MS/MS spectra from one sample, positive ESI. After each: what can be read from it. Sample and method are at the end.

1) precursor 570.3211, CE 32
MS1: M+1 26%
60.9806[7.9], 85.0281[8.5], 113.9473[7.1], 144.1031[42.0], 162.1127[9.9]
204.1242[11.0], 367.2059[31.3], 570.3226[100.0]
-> Small ions: 162.1127 C7H16NO3+, 85.0281 C4H5O2+. No formula scored well. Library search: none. It comes off at 724 s.

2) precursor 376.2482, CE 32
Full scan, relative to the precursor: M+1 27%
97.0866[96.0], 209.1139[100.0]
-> Composition C22H34NO4+; not identified further. A better scan would help confirm this. It comes off at 725 s.

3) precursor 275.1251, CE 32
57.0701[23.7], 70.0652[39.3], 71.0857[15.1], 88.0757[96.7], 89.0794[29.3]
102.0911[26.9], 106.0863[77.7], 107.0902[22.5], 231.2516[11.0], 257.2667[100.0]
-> Small ions: 106.0863 C4H12NO2+, 102.0911 C5H12NO+, 88.0757 C4H10NO+, 71.0857 C5H11+, 70.0652 C4H8N+, 57.0701 C4H9+. No formula scored well. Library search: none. The spectrum may be mixed. It comes off at 727 s.

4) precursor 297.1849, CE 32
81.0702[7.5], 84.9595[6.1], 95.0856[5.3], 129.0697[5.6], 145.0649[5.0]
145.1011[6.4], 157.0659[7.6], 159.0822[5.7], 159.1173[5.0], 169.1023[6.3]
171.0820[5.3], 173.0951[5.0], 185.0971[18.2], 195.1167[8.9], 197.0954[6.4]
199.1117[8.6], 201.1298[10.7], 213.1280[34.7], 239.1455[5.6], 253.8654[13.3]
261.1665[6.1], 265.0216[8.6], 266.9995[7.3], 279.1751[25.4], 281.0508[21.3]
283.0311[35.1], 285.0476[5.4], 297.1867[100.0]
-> Precursor loses H2O to 279.1751. Composition C20H25O2+; not identified further. A better scan would help confirm this. Confidence 0.97. The spectrum may be mixed. It comes off at 722 s.
Structure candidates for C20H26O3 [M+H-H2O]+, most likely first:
- CCCCCC=CC=C1C(=O)C=CC1CC=CCC=CC(=O)O: 11%
- not listed: 89%

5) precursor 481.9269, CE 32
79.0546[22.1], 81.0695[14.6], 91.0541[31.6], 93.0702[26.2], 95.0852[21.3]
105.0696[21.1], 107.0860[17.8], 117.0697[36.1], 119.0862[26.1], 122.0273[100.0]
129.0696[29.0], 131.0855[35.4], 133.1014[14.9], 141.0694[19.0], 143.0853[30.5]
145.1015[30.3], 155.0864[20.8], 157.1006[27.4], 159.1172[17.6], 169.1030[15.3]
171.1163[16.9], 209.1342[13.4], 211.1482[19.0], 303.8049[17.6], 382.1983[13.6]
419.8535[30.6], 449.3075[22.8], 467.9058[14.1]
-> Reads as inorganic or metal-containing ion. A better scan would help confirm this. Confidence 0.78. The spectrum may be mixed. It comes off at 725 s.

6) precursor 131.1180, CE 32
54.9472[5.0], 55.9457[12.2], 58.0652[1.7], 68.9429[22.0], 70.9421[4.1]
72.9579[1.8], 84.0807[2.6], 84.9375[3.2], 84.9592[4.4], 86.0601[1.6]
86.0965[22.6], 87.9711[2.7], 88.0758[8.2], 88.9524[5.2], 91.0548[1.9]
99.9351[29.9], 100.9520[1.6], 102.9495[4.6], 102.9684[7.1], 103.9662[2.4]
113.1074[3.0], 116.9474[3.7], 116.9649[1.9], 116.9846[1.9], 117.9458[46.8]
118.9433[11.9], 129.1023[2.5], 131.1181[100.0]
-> Reads as inorganic or metal-containing ion. Confidence 0.80. The spectrum may be mixed. It comes off at 726 s.

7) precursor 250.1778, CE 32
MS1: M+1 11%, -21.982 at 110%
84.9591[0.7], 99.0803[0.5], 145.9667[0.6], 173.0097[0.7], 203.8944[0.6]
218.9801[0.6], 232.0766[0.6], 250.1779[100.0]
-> Composition C13H25NNaO2+; not identified further. Another ion of the same compound would help confirm this. It comes off at 721 s.

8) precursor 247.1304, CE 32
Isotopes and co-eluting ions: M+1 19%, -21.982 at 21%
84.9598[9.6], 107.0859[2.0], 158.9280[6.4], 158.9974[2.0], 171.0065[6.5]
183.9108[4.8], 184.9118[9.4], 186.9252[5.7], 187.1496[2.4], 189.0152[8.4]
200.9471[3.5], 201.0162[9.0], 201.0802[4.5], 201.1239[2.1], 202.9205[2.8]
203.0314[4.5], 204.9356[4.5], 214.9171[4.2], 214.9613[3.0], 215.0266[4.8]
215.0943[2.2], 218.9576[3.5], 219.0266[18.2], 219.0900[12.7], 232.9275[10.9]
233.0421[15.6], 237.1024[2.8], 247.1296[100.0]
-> Precursor loses CH2O2 to 201.1239. Small ions: 107.0859 C8H11+. No formula scored well. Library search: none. It comes off at 723 s.

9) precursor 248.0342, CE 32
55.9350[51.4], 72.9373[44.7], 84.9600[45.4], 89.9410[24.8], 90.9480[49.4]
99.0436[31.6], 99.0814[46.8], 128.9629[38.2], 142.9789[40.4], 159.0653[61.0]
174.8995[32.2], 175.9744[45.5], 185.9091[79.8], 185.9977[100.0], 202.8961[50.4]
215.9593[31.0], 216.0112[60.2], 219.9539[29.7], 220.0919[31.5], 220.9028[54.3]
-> Reads as inorganic or metal-containing ion. Confidence 0.80. The spectrum may be mixed. It comes off at 722 s.

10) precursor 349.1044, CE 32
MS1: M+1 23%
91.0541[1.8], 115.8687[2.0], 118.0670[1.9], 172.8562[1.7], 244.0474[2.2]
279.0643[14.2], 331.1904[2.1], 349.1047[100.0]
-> Small ions: 91.0541 C7H7+. No formula scored well. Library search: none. It comes off at 727 s.

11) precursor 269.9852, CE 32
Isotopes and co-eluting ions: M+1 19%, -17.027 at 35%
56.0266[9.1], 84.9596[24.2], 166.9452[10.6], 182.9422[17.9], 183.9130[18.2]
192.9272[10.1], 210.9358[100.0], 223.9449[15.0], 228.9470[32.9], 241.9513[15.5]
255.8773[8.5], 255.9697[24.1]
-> Reads as inorganic or metal-containing ion. Confidence 0.80. It comes off at 727 s.

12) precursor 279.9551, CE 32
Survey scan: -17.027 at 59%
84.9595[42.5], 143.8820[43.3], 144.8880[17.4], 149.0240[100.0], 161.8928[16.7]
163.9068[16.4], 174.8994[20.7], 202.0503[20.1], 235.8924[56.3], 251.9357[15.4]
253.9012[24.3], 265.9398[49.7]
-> Reads as inorganic or metal-containing ion. Confidence 0.80. It comes off at 724 s.

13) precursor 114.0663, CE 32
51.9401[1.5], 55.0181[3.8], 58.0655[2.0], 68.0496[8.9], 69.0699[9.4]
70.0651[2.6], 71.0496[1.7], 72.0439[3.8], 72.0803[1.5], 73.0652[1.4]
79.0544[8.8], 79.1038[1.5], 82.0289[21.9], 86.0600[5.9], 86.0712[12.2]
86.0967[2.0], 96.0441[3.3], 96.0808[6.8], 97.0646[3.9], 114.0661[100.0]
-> Precursor loses CO to 86.0712. Composition C4H8N3O+; not identified further. The spectrum may be mixed. It comes off at 726 s.

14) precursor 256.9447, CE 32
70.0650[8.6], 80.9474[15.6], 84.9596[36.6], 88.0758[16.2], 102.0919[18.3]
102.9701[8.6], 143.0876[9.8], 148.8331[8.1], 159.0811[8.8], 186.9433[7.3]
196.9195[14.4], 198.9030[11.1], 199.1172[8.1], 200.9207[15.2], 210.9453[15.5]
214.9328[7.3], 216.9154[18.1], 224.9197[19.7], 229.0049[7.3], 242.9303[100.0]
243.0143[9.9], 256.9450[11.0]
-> Reads as inorganic or metal-containing ion. Confidence 0.80. The spectrum may be mixed. It comes off at 726 s.

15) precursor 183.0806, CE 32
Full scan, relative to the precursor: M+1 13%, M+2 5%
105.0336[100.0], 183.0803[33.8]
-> Precursor loses C6H6 to 105.0336. Likely Benzophenone, O=C(c1ccccc1)c1ccccc1 (C13H10O, [M+H]+). Class: Benzene and substituted derivatives. Confidence 0.82. It comes off at 725 s.
Structure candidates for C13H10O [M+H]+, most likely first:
- Benzophenone, O=C(c1ccccc1)c1ccccc1: 82%
- 1-phenylhepta-3,5-diyn-1-one, CC#CC#CCC(=O)c1ccccc1: 4%
- not listed: 14%

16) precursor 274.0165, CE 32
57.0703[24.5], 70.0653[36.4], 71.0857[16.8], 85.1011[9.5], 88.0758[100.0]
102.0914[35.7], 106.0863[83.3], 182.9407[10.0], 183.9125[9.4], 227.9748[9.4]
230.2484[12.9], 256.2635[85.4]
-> Reads as inorganic or metal-containing ion. A better scan would help confirm this. Confidence 0.78. The spectrum may be mixed. It comes off at 725 s.

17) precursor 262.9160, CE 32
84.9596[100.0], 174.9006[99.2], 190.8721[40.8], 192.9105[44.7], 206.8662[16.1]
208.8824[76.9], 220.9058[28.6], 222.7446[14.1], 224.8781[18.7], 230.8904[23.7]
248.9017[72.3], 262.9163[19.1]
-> Reads as inorganic or metal-containing ion. Confidence 0.80. The spectrum may be mixed. It comes off at 726 s.

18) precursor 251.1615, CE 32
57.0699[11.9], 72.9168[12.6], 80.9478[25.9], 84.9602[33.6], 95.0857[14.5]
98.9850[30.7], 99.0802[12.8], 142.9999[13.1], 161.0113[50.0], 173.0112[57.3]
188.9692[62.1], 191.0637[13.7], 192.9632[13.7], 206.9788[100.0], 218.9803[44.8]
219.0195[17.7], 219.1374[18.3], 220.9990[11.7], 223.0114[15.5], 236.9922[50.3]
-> Best ion formula, uncertain: C13H24NaO3+. Another ion of the same compound would help confirm this. The spectrum may be mixed. It comes off at 724 s.

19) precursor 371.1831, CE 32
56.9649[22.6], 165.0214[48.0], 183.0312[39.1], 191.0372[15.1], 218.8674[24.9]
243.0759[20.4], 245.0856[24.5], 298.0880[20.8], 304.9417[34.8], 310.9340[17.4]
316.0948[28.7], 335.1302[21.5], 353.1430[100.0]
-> Best ion formula, uncertain: C20H28NaO5+. A better scan would help confirm this. The spectrum may be mixed. It comes off at 721 s.

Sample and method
Sample origin: Homo sapiens
Instrument: Thermo Q Exactive HF-X Orbitrap
Material: seminal plasma
Clinical group: normal semen quality
Birth outcome: Not-live birth
This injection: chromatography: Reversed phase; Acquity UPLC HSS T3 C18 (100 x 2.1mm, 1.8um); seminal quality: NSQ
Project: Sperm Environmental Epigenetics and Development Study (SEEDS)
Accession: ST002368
